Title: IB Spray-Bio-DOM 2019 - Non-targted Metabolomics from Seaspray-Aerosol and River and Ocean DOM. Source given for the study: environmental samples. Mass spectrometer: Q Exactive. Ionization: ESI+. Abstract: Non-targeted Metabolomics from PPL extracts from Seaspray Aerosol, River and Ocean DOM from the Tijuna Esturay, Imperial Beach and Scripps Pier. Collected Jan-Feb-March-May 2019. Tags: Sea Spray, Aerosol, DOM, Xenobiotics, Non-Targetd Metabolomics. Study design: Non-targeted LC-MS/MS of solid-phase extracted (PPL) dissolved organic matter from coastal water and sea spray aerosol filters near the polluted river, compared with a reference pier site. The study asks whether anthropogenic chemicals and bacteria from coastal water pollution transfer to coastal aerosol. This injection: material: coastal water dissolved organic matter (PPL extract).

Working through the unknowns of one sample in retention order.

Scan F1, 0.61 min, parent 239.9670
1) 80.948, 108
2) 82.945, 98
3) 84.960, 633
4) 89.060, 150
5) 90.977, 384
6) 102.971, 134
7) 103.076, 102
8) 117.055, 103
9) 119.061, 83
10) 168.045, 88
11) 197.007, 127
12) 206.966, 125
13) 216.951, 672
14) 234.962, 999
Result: Reads as calcium adduct ion (CaC3H6NO9+).

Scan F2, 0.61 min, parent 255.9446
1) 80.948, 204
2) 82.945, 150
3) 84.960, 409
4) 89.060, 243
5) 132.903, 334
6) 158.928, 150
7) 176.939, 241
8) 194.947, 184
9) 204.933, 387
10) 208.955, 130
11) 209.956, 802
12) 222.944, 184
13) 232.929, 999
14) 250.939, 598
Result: Likely inorganic or metal-containing ion.

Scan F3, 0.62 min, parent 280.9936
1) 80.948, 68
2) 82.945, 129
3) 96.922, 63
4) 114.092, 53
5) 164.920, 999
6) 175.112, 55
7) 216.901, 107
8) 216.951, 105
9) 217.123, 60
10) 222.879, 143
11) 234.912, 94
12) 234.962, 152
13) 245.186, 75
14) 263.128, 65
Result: Likely inorganic or metal-containing ion. A better scan would help confirm this.

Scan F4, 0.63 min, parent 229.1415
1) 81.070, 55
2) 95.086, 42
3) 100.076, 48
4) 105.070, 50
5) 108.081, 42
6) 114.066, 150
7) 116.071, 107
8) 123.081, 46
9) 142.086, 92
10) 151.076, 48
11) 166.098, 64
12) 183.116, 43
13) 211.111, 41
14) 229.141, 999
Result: Small ions: 114.066 C4H8N3O+, 108.081 C7H10N+, 95.086 C7H11+.

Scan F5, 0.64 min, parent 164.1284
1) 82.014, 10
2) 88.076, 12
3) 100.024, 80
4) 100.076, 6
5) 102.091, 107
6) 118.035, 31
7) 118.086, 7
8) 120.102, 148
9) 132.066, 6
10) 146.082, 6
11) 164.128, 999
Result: Likely tris(2-hydroxyethyl)-methylazanium, C[N+](CCO)(CCO)CCO (C7H18NO3, [M]+). Class: Organonitrogen compounds.
Assigned peaks: m/z 164.128 C7H18NO3+ (precursor); m/z 120.102 C5H14NO2+ (C2H4O lost); m/z 118.086 C5H12NO2+ (C2H6O lost); m/z 102.091 C5H12NO+ (C2H6O2 lost); m/z 100.076 C5H10NO+ (C2H8O2 lost); m/z 88.076 C4H10NO+ (C3H8O2 lost)
Candidates for C7H18NO3 [M]+, with the chance of each: tris(2-hydroxyethyl)-methylazanium, C[N+](CCO)(CCO)CCO 0.72; none of these 0.28

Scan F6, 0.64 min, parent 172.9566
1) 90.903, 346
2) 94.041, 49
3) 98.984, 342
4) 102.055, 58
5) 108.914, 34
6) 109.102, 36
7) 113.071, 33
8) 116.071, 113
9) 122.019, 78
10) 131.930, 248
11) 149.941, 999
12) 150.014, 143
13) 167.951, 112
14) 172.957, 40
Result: Likely inorganic or metal-containing ion.

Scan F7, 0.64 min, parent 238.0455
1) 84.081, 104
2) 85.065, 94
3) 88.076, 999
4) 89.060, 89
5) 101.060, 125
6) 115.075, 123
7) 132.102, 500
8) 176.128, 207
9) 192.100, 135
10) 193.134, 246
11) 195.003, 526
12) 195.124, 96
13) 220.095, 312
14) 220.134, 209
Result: Tentatively glycerol-3-phosphoethanolamine, NCCOP(=O)(O)OCC(O)CO (C5H14NO6P, [M+Na]+).
Assigned peaks: m/z 195.003 C3H9NaO6P+ (C2H5N lost); m/z 101.060 C5H9O2+; m/z 89.060 C4H9O2+; m/z 88.076 C4H10NO+; m/z 85.065 C5H9O+; m/z 84.081 C5H10N+
Candidates for C5H14NO6P [M+Na]+, with the chance of each: glycerol-3-phosphoethanolamine, NCCOP(=O)(O)OCC(O)CO 0.63; none of these 0.37

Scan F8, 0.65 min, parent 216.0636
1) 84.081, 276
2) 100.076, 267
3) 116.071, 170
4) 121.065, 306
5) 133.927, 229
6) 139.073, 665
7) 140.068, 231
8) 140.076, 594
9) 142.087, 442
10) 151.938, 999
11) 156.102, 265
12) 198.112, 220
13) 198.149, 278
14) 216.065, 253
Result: Tentative composition C5H15NO6P+. The call may need more than this one scan.

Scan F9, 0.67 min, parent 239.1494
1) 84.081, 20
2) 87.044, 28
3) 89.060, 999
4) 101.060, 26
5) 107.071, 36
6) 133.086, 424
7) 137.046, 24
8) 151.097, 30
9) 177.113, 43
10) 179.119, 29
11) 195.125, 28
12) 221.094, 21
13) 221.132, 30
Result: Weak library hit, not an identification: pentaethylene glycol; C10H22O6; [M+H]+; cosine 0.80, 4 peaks. Ranked ion formulas (unconfirmed): C10H23O6+ 0.58. If right, neutral C10H22O6, [M+H]+. Small ions: 89.060 C4H9O2+. Commonly read as 89.060 (polyethylene glycol unit), though other structures fit.

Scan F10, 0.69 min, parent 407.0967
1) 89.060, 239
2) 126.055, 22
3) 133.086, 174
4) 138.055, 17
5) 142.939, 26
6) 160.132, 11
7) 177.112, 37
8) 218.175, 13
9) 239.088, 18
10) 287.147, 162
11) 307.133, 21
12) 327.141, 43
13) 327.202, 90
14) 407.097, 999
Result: Precursor loses SO3 to 327.141. Small ions: 138.055 C7H8NO2+, 126.055 C6H8NO2+, 89.060 C4H9O2+. Commonly read as 89.060 (polyethylene glycol unit), though other structures fit.

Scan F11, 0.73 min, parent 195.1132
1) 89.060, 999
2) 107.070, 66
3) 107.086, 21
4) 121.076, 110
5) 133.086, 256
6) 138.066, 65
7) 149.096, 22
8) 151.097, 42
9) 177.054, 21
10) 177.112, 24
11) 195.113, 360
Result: Likely formula C10H14N2O2 ([M+H]+, ion C10H15N2O2+).
Assigned peaks: m/z 195.113 C10H15N2O2+ (precursor); m/z 121.076 C7H9N2+ (C3H6O2 lost)
Candidates for C10H14N2O2 [M+H]+, with the chance of each: O=C1C2CCCN2C(=O)C2CCCN12 0.06; Laccarin, CC(O)=C1C(O)=NC2C1=NCCC2C 0.04; none of these 0.90

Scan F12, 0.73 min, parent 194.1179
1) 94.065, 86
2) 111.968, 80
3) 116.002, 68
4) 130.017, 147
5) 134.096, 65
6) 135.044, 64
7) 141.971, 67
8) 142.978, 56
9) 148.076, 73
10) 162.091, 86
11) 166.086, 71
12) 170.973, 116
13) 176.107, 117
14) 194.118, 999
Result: The ion is C11H16NO2+.
Assigned peaks: m/z 194.118 C11H16NO2+ (precursor); m/z 176.107 C11H14NO+ (H2O lost); m/z 166.086 C9H12NO2+ (C2H4 lost); m/z 162.091 C10H12NO+ (CH4O lost); m/z 148.076 C9H10NO+ (C2H6O lost); m/z 135.044 C8H7O2+ (C3H9N lost); m/z 134.096 C9H12N+ (C2H4O2 lost); m/z 94.065 C6H8N+

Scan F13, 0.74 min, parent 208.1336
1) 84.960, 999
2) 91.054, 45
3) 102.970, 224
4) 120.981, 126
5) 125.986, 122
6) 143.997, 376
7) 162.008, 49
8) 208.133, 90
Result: The ion is C12H18NO2+. A better scan would help confirm this. Some main peaks are unassigned, so the spectrum may be mixed.

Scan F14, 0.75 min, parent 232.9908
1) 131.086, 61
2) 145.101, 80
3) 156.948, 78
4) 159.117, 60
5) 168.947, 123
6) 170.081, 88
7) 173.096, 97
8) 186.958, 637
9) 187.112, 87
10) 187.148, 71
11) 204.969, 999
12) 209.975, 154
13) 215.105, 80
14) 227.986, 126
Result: Likely inorganic or metal-containing ion.

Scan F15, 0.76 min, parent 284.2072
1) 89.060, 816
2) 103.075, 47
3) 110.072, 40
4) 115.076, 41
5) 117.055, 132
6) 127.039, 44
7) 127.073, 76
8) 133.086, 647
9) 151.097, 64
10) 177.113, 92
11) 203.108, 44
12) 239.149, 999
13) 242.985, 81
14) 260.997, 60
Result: Tentatively 3,6,9,12,15-Pentaoxaheptadecan-1-ol, CCOCCOCCOCCOCCOCCO (C12H26O6, [M+NH4]+). Class: Organooxygen compounds.
Assigned peaks: m/z 239.149 C10H23O6+ (C2H7N lost); m/z 151.097 C6H15O4+; m/z 127.039 C6H7O3+; m/z 117.055 C5H9O3+; m/z 115.076 C6H11O2+; m/z 103.075 C5H11O2+; m/z 89.060 C4H9O2+
Candidates for C12H26O6 [M+NH4]+, with the chance of each: 3,6,9,12,15-Pentaoxaheptadecan-1-ol, CCOCCOCCOCCOCCOCCO 0.52; none of these 0.48

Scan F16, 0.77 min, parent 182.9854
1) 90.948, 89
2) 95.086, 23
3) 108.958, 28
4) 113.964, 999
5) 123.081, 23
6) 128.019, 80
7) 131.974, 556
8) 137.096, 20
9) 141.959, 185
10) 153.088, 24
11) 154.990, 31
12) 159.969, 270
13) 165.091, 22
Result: Reads as iron adduct ion (FeC5H7N2O2+). A better scan would help confirm this.

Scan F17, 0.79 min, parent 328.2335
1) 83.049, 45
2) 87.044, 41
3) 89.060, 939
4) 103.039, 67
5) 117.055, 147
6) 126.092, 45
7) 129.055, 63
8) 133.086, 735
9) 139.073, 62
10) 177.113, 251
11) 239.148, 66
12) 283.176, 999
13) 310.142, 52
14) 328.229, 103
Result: Tentatively CCOCCOCCOCCOCCOCCOCCO (C14H30O7, [M+NH4]+). Class: Organooxygen compounds.
Assigned peaks: m/z 283.176 C12H27O7+ (C2H7N lost); m/z 177.113 C8H17O4+; m/z 129.055 C6H9O3+; m/z 117.055 C5H9O3+; m/z 103.039 C4H7O3+; m/z 89.060 C4H9O2+; m/z 87.044 C4H7O2+; m/z 83.049 C5H7O+
Candidates for C14H30O7 [M+NH4]+, with the chance of each: CCOCCOCCOCCOCCOCCOCCO 0.61; none of these 0.39

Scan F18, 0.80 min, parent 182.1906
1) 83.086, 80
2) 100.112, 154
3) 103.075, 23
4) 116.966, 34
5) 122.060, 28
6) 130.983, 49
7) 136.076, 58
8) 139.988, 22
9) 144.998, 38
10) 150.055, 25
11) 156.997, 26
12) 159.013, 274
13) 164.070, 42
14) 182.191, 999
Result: Tentative composition C12H24N+.

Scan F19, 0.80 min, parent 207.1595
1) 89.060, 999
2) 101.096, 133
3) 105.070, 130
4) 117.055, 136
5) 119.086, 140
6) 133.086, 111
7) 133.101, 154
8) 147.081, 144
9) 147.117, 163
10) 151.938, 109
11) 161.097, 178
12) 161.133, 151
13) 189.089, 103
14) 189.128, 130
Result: Tentatively Triethylene glycol monobutyl ether, CCCCOCCOCCOCCO (C10H22O4, [M+H]+). Class: Organooxygen compounds.
Assigned peaks: m/z 119.086 C9H11+ (CH12O4 lost); m/z 105.070 C8H9+; m/z 101.096 C6H13O+; m/z 89.060 C4H9O2+
Candidates for C10H22O4 [M+H]+, with the chance of each: Triethylene glycol monobutyl ether, CCCCOCCOCCOCCO 0.53; none of these 0.47

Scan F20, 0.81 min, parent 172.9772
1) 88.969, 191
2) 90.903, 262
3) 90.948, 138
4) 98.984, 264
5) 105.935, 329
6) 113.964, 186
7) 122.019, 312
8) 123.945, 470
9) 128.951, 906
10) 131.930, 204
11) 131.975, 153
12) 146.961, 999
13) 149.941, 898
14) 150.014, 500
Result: Likely inorganic or metal-containing ion.

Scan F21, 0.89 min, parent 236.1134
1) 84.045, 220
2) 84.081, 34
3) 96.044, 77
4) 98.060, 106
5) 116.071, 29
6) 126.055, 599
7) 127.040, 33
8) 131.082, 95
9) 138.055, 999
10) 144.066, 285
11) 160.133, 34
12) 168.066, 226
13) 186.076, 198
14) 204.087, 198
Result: [M+H]+ of C9H17NO6; probably Methyl 2-acetamido-2-deoxy-glucopyranoside, COC1OC(CO)C(O)C(O)C1NC(C)=O or a near isomer. Class: Organooxygen compounds.
Assigned peaks: m/z 204.087 C8H14NO5+ (CH4O lost); m/z 186.076 C8H12NO4+ (CH6O2 lost); m/z 168.066 C8H10NO3+ (CH8O3 lost); m/z 144.066 C6H10NO3+ (C3H8O3 lost); m/z 138.055 C7H8NO2+ (C2H10O4 lost); m/z 126.055 C6H8NO2+; m/z 98.060 C5H8NO+; m/z 96.044 C5H6NO+; m/z 84.045 C4H6NO+

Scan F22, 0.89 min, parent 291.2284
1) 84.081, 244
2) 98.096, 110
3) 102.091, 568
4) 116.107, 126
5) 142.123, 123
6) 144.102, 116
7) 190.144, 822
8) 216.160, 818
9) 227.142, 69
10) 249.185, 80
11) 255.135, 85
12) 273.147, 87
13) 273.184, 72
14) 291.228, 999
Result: Likely formula C14H30N2O4 ([M+H]+, ion C14H31N2O4+).
Assigned peaks: m/z 291.228 C14H31N2O4+ (precursor); m/z 216.160 C11H22NO3+ (C3H9NO lost); m/z 190.144 C9H20NO3+; m/z 144.102 C7H14NO2+; m/z 142.123 C8H16NO+; m/z 116.107 C6H14NO+; m/z 102.091 C5H12NO+; m/z 98.096 C6H12N+; m/z 84.081 C5H10N+

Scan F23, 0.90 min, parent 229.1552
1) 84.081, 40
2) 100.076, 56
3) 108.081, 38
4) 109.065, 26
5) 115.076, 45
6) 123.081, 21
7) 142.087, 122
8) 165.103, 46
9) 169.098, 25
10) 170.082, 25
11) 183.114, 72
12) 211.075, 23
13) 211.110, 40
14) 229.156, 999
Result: Likely formula C11H20N2O3 ([M+H]+, ion C11H21N2O3+). A better scan would help confirm this.
Assigned peaks: m/z 229.156 C11H21N2O3+ (precursor); m/z 170.082 C8H12NO3+ (C3H9N lost); m/z 169.098 C8H13N2O2+ (C3H8O lost); m/z 165.103 C9H13N2O+ (C2H8O2 lost); m/z 142.087 C7H12NO2+ (C4H9NO lost); m/z 123.081 C8H11O+; m/z 115.076 C6H11O2+; m/z 109.065 C7H9O+; m/z 108.081 C7H10N+; m/z 100.076 C5H10NO+; m/z 84.081 C5H10N+

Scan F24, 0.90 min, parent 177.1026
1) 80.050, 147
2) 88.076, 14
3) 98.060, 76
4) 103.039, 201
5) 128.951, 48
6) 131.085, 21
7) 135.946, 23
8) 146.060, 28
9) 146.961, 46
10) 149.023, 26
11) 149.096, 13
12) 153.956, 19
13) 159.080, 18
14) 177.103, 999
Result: The ion is C10H13N2O+.

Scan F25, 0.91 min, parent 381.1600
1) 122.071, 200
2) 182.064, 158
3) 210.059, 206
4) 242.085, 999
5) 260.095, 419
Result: Ranked ion formulas (unconfirmed): C17H25N4O4S+ 0.27. Small ions: 122.071 C6H8N3+.

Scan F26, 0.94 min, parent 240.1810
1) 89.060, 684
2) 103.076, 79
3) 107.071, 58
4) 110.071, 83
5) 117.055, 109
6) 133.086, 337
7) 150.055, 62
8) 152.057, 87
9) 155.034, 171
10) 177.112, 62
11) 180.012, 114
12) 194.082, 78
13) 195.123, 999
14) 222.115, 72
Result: Likely formula C10H22O5 ([M+NH4]+, ion C10H26NO5+). Class: Organooxygen compounds. A better scan would help confirm this.
Assigned peaks: m/z 195.123 C8H19O5+ (C2H7N lost); m/z 177.112 C8H17O4+ (C2H9NO lost); m/z 117.055 C5H9O3+; m/z 107.071 C4H11O3+; m/z 103.076 C5H11O2+; m/z 89.060 C4H9O2+
Candidates for C10H22O5 [M+NH4]+, with the chance of each: 3,6,9,12-Tetraoxatetradecan-1-ol, CCOCCOCCOCCOCCO 0.39; none of these 0.61

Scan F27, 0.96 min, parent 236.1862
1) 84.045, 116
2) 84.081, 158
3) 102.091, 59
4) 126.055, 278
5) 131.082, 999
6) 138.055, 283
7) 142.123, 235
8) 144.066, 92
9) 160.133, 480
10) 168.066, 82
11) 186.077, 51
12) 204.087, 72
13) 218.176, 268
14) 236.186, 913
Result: The ion is C11H26NO4+. A better scan would help confirm this.

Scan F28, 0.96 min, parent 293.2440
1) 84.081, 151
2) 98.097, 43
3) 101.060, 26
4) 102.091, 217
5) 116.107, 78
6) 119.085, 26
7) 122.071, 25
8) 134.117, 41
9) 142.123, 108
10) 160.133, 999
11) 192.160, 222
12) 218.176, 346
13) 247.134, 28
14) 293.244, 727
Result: Likely Edetol, CC(O)CN(CCN(CC(C)O)CC(C)O)CC(C)O (C14H32N2O4, [M+H]+). Class: Organonitrogen compounds.
Assigned peaks: m/z 293.244 C14H33N2O4+ (precursor); m/z 218.176 C11H24NO3+ (C3H9NO lost); m/z 192.160 C9H22NO3+; m/z 160.133 C8H18NO2+ (piece *CCN(CC(C)O)CC(C)O); m/z 142.123 C8H16NO+; m/z 134.117 C6H16NO2+ (piece *N(CC(C)O)CC(C)O); m/z 116.107 C6H14NO+; m/z 102.091 C5H12NO+; m/z 98.097 C6H12N+; m/z 84.081 C5H10N+
Candidates for C14H32N2O4 [M+H]+, with the chance of each: Edetol, CC(O)CN(CCN(CC(C)O)CC(C)O)CC(C)O 0.72; CCC(O)N(CCN(C(O)CC)C(O)CC)C(O)CC 0.04; none of these 0.24

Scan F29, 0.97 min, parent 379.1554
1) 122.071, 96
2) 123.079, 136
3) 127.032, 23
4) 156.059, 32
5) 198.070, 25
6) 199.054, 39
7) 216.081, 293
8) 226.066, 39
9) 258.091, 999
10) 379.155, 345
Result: Ranked ion formulas (unconfirmed): C16H23N6O3S+ 0.34. Small ions: 122.071 C6H8N3+.
